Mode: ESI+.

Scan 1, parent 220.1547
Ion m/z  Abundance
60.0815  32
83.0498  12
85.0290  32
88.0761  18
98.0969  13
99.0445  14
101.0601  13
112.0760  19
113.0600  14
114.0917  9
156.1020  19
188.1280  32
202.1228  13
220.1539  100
C10H22NO4+; most likely C10H21NO4 as [M+H]+. No structure assigned. (p = 0.78). RT 49 s.
Peaks:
m/z 220.1539 C10H22NO4+ (precursor)
m/z 188.1280 C9H18NO3+ loss of CH4O
m/z 156.1020 C8H14NO2+ loss of C2H8O2
m/z 114.0917 C6H12NO+
m/z 113.0600 C6H9O2+
m/z 112.0760 C6H10NO+
m/z 101.0601 C5H9O2+
m/z 99.0445 C5H7O2+
m/z 98.0969 C6H12N+
m/z 88.0761 C4H10NO+
m/z 85.0290 C4H5O2+
m/z 83.0498 C5H7O+
m/z 60.0815 C3H10N+

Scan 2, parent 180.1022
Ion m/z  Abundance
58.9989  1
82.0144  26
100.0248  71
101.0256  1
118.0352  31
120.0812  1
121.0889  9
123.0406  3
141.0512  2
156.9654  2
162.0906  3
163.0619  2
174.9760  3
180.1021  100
The ion is C10H14NO2+. A better scan would help confirm this. RT 49 s.

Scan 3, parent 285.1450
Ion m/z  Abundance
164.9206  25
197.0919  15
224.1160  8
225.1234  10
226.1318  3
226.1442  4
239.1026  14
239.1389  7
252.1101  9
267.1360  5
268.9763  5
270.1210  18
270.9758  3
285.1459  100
Ion formula probably C13H21N2O5+. (p = 0.69). RT 49 s.
Peaks:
m/z 285.1459 C13H21N2O5+ (precursor)
m/z 270.1210 C12H18N2O5+•
m/z 239.1389 C12H19N2O3+ loss of CH2O2
m/z 239.1026 C11H15N2O4+ loss of C2H6O
m/z 226.1442 C12H20NO3+ loss of CHNO2
m/z 226.1318 C11H18N2O3+•
m/z 225.1234 C11H17N2O3+ loss of C2H4O2
m/z 224.1160 C11H16N2O3+•
m/z 197.0919 C9H13N2O3+ loss of C4H8O2

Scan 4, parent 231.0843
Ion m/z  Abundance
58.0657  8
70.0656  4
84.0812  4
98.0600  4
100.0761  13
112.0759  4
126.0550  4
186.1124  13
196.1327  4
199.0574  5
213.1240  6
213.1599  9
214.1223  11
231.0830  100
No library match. Formula: undetermined. By mass alone: 126.0550 C6H8NO2+, 112.0759 C6H10NO+, 100.0761 C5H10NO+, 98.0600 C5H8NO+, 84.0812 C5H10N+, 70.0656 C4H8N+, 58.0657 C3H8N+. RT 49 s.

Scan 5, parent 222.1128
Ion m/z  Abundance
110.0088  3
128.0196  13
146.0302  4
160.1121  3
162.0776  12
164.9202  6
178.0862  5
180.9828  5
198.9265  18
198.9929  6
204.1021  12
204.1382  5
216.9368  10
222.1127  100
Ion formula probably C12H16NO3+. This spectrum alone may not be enough to confirm it. RT 50 s.

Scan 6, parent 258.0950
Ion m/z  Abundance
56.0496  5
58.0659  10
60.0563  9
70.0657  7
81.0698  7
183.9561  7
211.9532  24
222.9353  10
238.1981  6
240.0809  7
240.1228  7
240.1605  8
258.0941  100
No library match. Formula: undetermined. By mass alone: 81.0698 C6H9+, 70.0657 C4H8N+, 56.0496 C3H6N+. RT 51 s.

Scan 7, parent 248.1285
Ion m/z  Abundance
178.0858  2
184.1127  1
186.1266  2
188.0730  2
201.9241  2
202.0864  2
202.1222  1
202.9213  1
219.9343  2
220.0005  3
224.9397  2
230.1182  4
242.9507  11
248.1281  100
Ion formula probably C14H18NO3+. A better scan would help confirm this. RT 51 s.

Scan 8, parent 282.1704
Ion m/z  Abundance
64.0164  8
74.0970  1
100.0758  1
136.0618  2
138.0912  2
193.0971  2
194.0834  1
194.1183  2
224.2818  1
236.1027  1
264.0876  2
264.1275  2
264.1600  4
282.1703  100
C15H24NO4+; most likely C15H23NO4 as [M+H]+. No structure assigned. (p = 0.87). RT 51 s.
Peaks:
m/z 282.1703 C15H24NO4+ (precursor)
m/z 264.1600 C15H22NO3+ loss of H2O
m/z 194.1183 C11H16NO2+ loss of C4H8O2
m/z 138.0912 C8H12NO+
m/z 136.0618 C4H10NO4+
m/z 100.0758 C5H10NO+
m/z 74.0970 C4H12N+
Possible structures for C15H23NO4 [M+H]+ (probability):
ethyl 4-[bis(2-hydroxypropyl)amino]benzoate, CCOC(=O)c1ccc(N(CC(C)O)CC(C)O)cc1 (32%)
11-azaartemisinin, CC1CCC2C(C)C(O)=NC3OC4(C)CCC1C32OO4 (13%)
something else (55%)

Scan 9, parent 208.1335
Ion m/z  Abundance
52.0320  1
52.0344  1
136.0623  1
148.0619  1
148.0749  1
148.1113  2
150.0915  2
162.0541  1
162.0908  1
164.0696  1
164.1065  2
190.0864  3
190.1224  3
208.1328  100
The ion is C12H18NO2+. RT 51 s.

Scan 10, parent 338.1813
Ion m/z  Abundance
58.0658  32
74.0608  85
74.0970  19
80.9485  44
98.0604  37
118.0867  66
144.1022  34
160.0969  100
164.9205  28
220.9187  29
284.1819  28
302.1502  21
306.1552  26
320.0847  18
C14H28NO8+; most likely C14H27NO8 as [M+H]+. No structure assigned. (p = 0.80). RT 51 s.
Peaks:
m/z 306.1552 C13H24NO7+ loss of CH4O
m/z 160.0969 C7H14NO3+
m/z 144.1022 C7H14NO2+
m/z 118.0867 C5H12NO2+
m/z 98.0604 C5H8NO+
m/z 74.0970 C4H12N+
m/z 74.0608 C3H8NO+
m/z 58.0658 C3H8N+

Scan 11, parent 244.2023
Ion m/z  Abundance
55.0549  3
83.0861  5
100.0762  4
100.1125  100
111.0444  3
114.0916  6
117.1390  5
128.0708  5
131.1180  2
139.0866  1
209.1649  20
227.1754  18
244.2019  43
Tentatively N'-(6-aminohexyl)hexanediamide, NCCCCCCNC(=O)CCCCC(N)=O (C12H25N3O2, [M+H]+). (p = 0.52). RT 51 s.
Peaks:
m/z 244.2019 C12H26N3O2+ (precursor)
m/z 227.1754 C12H23N2O2+ loss of NH3
m/z 209.1649 C12H21N2O+ loss of H2O + NH3
m/z 128.0708 C6H10NO2+
m/z 117.1390 C6H17N2+
m/z 114.0916 C6H12NO+
m/z 100.1125 C6H14N+
m/z 83.0861 C6H11+
Possible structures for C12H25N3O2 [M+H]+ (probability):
N'-(6-aminohexyl)hexanediamide, NCCCCCCNC(=O)CCCCC(N)=O (52%)
something else (48%)

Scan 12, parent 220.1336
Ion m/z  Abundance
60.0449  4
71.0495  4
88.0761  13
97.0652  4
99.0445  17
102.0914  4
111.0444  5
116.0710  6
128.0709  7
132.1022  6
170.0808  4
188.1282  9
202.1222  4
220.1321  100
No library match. Formula: undetermined. By mass alone: 128.0709 C6H10NO2+, 116.0710 C5H10NO2+, 111.0444 C6H7O2+, 102.0914 C5H12NO+, 99.0445 C5H7O2+, 97.0652 C6H9O+, 88.0761 C4H10NO+, 71.0495 C4H7O+, 60.0449 C2H6NO+. RT 52 s.

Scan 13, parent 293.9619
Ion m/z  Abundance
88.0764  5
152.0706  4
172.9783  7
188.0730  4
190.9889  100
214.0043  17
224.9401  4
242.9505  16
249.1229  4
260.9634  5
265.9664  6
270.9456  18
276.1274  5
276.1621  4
Reads as inorganic or metal-containing ion. (p = 0.80). RT 53 s.

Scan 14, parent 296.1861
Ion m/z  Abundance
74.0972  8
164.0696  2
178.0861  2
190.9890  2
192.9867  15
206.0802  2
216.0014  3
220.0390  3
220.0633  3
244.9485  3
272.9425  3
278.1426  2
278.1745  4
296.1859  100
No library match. Formula: undetermined. By mass alone: 74.0972 C4H12N+. RT 53 s.

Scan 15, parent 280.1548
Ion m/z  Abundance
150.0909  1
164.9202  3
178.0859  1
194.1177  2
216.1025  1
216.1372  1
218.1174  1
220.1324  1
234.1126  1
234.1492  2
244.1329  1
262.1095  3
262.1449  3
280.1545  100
Ion formula probably C15H22NO4+. (p = 0.84). RT 53 s.
Peaks:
m/z 280.1545 C15H22NO4+ (precursor)
m/z 262.1449 C15H20NO3+ loss of H2O
m/z 234.1492 C14H20NO2+ loss of CH2O2
m/z 234.1126 C13H16NO3+ loss of C2H6O
m/z 218.1174 C13H16NO2+ loss of C2H6O2
m/z 216.1025 C13H14NO2+ loss of C2H8O2
m/z 194.1177 C11H16NO2+ loss of C4H6O2
m/z 150.0909 C9H12NO+

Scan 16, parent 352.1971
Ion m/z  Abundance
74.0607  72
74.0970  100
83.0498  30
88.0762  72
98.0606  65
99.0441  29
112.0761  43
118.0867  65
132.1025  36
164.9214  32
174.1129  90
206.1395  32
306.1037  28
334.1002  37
C15H30NO8+; most likely C15H29NO8 as [M+H]+. No structure assigned. A better scan would help confirm this. (p = 0.89). RT 53 s.
Peaks:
m/z 206.1395 C9H20NO4+
m/z 174.1129 C8H16NO3+
m/z 132.1025 C6H14NO2+
m/z 118.0867 C5H12NO2+
m/z 112.0761 C6H10NO+
m/z 99.0441 C5H7O2+
m/z 98.0606 C5H8NO+
m/z 88.0762 C4H10NO+
m/z 83.0498 C5H7O+
m/z 74.0970 C4H12N+
m/z 74.0607 C3H8NO+

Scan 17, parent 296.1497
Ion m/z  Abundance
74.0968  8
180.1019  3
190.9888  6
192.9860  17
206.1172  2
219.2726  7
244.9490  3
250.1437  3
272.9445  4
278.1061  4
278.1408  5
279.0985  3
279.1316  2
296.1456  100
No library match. Formula: undetermined. Losses from the precursor: H2O to 278.1408. By mass alone: 74.0968 C4H12N+. RT 54 s.

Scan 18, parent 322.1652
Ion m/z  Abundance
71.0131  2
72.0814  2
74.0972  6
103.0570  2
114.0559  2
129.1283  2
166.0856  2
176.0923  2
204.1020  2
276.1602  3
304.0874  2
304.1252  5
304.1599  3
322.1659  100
Ion formula probably C17H24NO5+. (p = 0.81). RT 54 s.
Peaks:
m/z 322.1659 C17H24NO5+ (precursor)
m/z 276.1602 C16H22NO3+ loss of CH2O2
m/z 204.1020 C12H14NO2+
m/z 176.0923 C7H14NO4+
m/z 129.1283 C8H17O+
m/z 114.0559 C5H8NO2+
m/z 74.0972 C4H12N+
m/z 72.0814 C4H10N+
m/z 71.0131 C3H3O2+
Possible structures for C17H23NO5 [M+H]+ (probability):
5-(4-ethoxycarbonylanilino)-5-oxo-2-propylpentanoic acid, CCCC(CCC(=O)Nc1ccc(C(=O)OCC)cc1)C(=O)O (22%)
CCC1C2C(CCCN3C(=O)CCC23O)OC12C=C(C)C(=O)O2 (11%)
something else (67%)

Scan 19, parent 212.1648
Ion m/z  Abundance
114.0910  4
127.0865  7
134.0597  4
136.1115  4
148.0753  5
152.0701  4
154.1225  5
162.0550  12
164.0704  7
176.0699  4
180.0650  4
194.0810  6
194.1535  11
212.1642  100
The ion is C12H22NO2+. Possibly formed in the source. RT 54 s.

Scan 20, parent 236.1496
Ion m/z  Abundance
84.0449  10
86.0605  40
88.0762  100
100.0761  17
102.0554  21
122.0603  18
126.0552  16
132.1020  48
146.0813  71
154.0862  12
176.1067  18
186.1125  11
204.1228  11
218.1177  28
Ion formula probably C10H22NO5+. (p = 0.56). RT 56 s.
Peaks:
m/z 204.1228 C9H18NO4+ loss of CH4O
m/z 186.1125 C9H16NO3+ loss of CH6O2
m/z 154.0862 C8H12NO2+ loss of C2H10O3
m/z 146.0813 C6H12NO3+ loss of C4H10O2
m/z 132.1020 C6H14NO2+
m/z 126.0552 C6H8NO2+
m/z 122.0603 C7H8NO+
m/z 102.0554 C4H8NO2+
m/z 100.0761 C5H10NO+
m/z 88.0762 C4H10NO+
m/z 86.0605 C4H8NO+
m/z 84.0449 C4H6NO+

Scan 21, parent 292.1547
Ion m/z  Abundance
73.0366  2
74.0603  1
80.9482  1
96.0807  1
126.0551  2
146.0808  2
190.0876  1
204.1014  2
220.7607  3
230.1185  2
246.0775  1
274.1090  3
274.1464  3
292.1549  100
The ion is C16H22NO4+. A better scan would help confirm this. RT 56 s.

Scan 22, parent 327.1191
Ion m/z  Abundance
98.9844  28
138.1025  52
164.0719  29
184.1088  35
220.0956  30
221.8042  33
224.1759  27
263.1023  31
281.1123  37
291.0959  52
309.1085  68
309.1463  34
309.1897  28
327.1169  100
Ion formula probably C14H19N2O7+. A better scan would help confirm this. RT 57 s.

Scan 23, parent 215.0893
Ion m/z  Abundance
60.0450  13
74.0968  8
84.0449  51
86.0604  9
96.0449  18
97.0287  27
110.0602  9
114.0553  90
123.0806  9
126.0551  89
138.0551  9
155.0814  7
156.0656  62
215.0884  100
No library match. Formula: undetermined. By mass alone: 156.0656 C7H10NO3+, 138.0551 C7H8NO2+, 110.0602 C6H8NO+, 96.0449 C5H6NO+, 86.0604 C4H8NO+, 84.0449 C4H6NO+, 60.0450 C2H6NO+. RT 57 s.

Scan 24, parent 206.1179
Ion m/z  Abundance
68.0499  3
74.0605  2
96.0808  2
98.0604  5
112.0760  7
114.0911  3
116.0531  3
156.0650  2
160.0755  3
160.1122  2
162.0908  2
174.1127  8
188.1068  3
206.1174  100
Ion formula probably C12H16NO2+. (p = 0.59). RT 58 s.
Peaks:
m/z 206.1174 C12H16NO2+ (precursor)
m/z 188.1068 C12H14NO+ loss of H2O
m/z 160.1122 C11H14N+ loss of CH2O2
m/z 160.0755 C10H10NO+ loss of C2H6O
m/z 114.0911 C6H12NO+ loss of C6H4O
m/z 112.0760 C6H10NO+ loss of C6H6O
m/z 98.0604 C5H8NO+
m/z 96.0808 C6H10N+
m/z 74.0605 C3H8NO+
m/z 68.0499 C4H6N+

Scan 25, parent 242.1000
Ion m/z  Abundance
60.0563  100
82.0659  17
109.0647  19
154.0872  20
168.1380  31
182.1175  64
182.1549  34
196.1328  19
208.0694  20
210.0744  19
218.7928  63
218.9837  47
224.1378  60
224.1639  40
The ion is C9H17NNaO5+. Another ion of the same compound would help confirm this. RT 58 s.

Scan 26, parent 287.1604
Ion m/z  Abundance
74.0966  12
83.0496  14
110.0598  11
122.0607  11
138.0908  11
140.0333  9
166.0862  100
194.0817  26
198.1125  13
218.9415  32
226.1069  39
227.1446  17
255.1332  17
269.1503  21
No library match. Formula: undetermined. Losses from the precursor: H2O to 269.1503. By mass alone: 122.0607 C7H8NO+, 83.0496 C5H7O+, 74.0966 C4H12N+. RT 59 s.

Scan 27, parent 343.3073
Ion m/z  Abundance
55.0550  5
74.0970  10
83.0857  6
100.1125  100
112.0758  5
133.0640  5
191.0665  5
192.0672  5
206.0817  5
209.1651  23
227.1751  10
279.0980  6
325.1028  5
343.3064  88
[M+H]+ of C18H38N4O2; a weak lead is N,N'-bis(6-aminohexyl)hexanediamide, NCCCCCCNC(=O)CCCCC(=O)NCCCCCCN or something close to it. (p = 0.51). RT 59 s.
Peaks:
m/z 343.3064 C18H39N4O2+ (precursor)
m/z 112.0758 C6H10NO+
m/z 100.1125 C6H14N+
m/z 83.0857 C6H11+
m/z 74.0970 C4H12N+
m/z 55.0550 C4H7+
Possible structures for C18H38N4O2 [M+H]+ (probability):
N,N'-bis(6-aminohexyl)hexanediamide, NCCCCCCNC(=O)CCCCC(=O)NCCCCCCN (47%)
something else (53%)

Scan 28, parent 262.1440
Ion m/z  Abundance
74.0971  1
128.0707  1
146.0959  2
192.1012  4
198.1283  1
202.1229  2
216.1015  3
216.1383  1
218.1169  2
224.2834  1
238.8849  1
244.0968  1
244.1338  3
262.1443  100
The ion is C15H20NO3+. A better scan would help confirm this. RT 59 s.

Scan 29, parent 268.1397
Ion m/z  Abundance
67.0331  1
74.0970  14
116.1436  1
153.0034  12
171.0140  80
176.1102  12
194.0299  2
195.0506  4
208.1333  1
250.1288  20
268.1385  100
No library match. Formula: undetermined. Losses from the precursor: H2O to 250.1288. By mass alone: 74.0970 C4H12N+. RT 60 s.

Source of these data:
Source given for the study: environmental samples
MS platform: Q Exactive HF
Preparation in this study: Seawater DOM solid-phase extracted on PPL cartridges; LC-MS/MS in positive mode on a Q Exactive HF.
This injection: material: seawater dissolved organic matter; setting: incubation experiment E1; method: LC-MS/MS positive mode, Q Exactive HF; extract: PPL solid-phase extraction
Title: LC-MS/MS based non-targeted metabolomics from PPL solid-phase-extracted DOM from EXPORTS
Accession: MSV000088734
